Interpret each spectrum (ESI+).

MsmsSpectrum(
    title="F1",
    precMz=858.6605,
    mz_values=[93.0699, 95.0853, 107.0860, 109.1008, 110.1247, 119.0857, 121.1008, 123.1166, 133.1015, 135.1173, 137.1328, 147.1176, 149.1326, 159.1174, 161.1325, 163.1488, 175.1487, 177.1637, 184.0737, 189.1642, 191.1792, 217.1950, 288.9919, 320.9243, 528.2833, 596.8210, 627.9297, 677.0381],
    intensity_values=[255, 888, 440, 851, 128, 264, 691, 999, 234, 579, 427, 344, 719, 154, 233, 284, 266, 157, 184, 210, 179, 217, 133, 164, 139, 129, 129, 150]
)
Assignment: Ion C55H88NO6+, likely [M+NH4]+ of C55H84O6; structure open. It comes off at 17.9 min. Collision energy 30.
Peak formulas, by exact mass: 93.0699 = C7H9+; 95.0853 = C7H11+; 107.0860 = C8H11+; 109.1008 = C8H13+; 119.0857 = C9H11+; 121.1008 = C9H13+; 123.1166 = C9H15+; 133.1015 = C10H13+; 135.1173 = C10H15+; 137.1328 = C10H17+; 149.1326 = C11H17+; 159.1174 = C12H15+; 161.1325 = C12H17+; 163.1488 = C12H19+; 175.1487 = C13H19+; 177.1637 = C13H21+; 184.0737 = C9H12O4+•; 189.1642 = C14H21+; 191.1792 = C14H23+; 217.1950 = C16H25+

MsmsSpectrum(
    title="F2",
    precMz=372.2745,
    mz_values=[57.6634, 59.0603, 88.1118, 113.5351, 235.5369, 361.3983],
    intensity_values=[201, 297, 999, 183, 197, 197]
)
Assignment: Best ion formula, uncertain: C20H38NO5+. A better scan would help confirm this. Some main peaks are unassigned, so the spectrum may be mixed. The spectrum may be mixed. It comes off at 17.8 min. Collision energy 30.

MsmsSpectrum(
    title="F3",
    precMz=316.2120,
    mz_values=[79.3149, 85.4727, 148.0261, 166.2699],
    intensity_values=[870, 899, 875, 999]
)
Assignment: Best ion formula, uncertain: C16H30NO5+. A better scan would help confirm this. Some main peaks are unassigned, so the spectrum may be mixed. It comes off at 17.9 min. Collision energy 30.

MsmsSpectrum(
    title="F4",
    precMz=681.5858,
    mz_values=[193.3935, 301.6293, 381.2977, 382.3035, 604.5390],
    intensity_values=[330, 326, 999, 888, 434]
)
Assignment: Composition C41H78NO6+; not identified further. What was isolated is the M+1 isotope of that ion. The spectrum may be mixed. It comes off at 17.9 min. Collision energy 30.

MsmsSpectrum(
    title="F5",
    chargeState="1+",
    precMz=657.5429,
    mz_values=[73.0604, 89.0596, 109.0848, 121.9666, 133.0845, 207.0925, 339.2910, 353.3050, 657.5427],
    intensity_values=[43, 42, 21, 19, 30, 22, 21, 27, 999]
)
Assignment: Composition C40H74NaO5+; not identified further. Another ion of the same compound would help confirm this. It comes off at 17.8 min. Collision energy 30.

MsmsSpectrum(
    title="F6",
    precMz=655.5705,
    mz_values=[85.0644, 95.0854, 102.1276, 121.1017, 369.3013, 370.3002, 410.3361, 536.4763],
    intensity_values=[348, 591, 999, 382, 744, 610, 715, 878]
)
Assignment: Best ion formula, uncertain: C39H76NO6+. What was isolated is the M+1 isotope of that ion. It comes off at 17.9 min. Collision energy 30.

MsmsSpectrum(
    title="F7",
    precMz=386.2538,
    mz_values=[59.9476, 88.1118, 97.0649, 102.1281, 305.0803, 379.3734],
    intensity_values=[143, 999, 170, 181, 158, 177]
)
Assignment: Best ion formula, uncertain: C20H36NO6+. A better scan would help confirm this. The spectrum may be mixed. It comes off at 17.8 min. Collision energy 30.
Peak formulas, by exact mass: 88.1118 = C5H14N+; 97.0649 = C6H9O+; 102.1281 = C6H16N+

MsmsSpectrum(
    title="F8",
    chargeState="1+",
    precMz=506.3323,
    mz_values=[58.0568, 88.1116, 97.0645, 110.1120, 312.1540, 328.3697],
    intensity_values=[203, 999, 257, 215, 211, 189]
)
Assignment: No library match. No confident formula. Low-mass fragments fit 97.0645 C6H9O+, 88.1116 C5H14N+. It comes off at 17.9 min. Collision energy 30.

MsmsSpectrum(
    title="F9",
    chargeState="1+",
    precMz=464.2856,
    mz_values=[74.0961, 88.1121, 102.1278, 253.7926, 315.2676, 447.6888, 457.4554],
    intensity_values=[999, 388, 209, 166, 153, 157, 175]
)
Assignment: Best ion formula, uncertain: C22H42NO9+. Another ion of the same compound would help confirm this. The spectrum may be mixed. It comes off at 17.9 min. Collision energy 30.
Peak formulas, by exact mass: 74.0961 = C4H12N+; 88.1121 = C5H14N+; 102.1278 = C6H16N+

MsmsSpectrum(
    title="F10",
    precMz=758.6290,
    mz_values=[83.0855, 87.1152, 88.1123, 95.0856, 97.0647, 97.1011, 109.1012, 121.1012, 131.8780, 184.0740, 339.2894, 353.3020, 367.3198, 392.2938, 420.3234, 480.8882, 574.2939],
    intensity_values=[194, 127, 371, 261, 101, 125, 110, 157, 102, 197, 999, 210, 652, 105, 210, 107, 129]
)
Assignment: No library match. Candidate ion formulas, none certain: C47H84NO6+, score 0.89. If C47H84NO6+: main product ions: 392.2938 C27H38NO+, 367.3198 C23H43O3+, 339.2894 C21H39O3+, 121.1012 C9H13+, 109.1012 C8H13+, 97.1011 C7H13+, 97.0647 C6H9O+, 95.0856 C7H11+, 83.0855 C6H11+. The spectrum may be mixed. It comes off at 17.8 min. Collision energy 30.

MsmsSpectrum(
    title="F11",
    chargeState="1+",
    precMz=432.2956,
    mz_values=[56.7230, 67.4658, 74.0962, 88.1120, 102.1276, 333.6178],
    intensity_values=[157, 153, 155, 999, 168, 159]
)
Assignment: Best ion formula, uncertain: C22H42NO7+. The spectrum may be mixed. It comes off at 17.8 min. Collision energy 30.
Chance of each structure for C22H38O7 [M+NH4]+: Ascorbyl palmitate, CCCCCCCCCCCCCCCC(=O)OCC(O)C1OC(=O)C(O)=C1O, p=14%; other, p=86%
Peak formulas, by exact mass: 74.0962 = C4H12N+; 88.1120 = C5H14N+; 102.1276 = C6H16N+

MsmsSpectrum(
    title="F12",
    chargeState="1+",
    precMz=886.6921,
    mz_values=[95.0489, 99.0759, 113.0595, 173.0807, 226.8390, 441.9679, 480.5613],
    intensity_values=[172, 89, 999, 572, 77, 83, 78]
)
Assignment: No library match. No confident formula. Low-mass fragments fit 173.0807 C8H13O4+, 113.0595 C6H9O2+, 95.0489 C6H7O+. It comes off at 17.9 min. Collision energy 30.

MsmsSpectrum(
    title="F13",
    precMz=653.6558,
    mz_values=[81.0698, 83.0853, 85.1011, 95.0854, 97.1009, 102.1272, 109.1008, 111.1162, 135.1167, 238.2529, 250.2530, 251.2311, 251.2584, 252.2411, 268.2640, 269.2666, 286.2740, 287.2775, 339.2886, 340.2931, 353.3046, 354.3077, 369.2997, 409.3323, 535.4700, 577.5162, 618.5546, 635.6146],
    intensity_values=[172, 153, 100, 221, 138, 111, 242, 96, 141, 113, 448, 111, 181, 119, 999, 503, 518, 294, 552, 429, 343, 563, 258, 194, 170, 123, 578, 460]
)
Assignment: A weak lead: Cer 41:1;O2, C41H81NO3, [M+NH4]+. The spectrum may be mixed. It comes off at 17.9 min. Collision energy 30.
Peak formulas, by exact mass: 81.0698 = C6H9+; 83.0853 = C6H11+; 85.1011 = C6H13+; 95.0854 = C7H11+; 97.1009 = C7H13+; 102.1272 = C6H16N+; 109.1008 = C8H13+; 111.1162 = C8H15+; 135.1167 = C10H15+; 238.2529 = C16H32N+; 250.2530 = C17H32N+; 268.2640 = C17H34NO+; 286.2740 = C17H36NO2+; 339.2886 = C21H39O3+; 353.3046 = C22H41O3+

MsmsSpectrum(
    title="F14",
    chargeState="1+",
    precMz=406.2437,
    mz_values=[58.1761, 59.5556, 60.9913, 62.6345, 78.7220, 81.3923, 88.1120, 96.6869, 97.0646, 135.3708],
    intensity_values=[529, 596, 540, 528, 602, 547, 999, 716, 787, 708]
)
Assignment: Best ion formula, uncertain: C19H36NO8+. A better scan would help confirm this. Some main peaks are unassigned, so the spectrum may be mixed. It comes off at 17.9 min. Collision energy 30.

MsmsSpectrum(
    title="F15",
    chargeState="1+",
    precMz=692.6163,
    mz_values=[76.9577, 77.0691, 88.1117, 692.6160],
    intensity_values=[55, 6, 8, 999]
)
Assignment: Composition C41H83NNaO5+; not identified further. Another ion of the same compound would help confirm this. It comes off at 17.9 min. Collision energy 30.

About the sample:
Mass spectrometer: Thermo Orbitrap ID-X Tribrid
Method: positive mode lipidomics, C18
Run type: pooled QC
This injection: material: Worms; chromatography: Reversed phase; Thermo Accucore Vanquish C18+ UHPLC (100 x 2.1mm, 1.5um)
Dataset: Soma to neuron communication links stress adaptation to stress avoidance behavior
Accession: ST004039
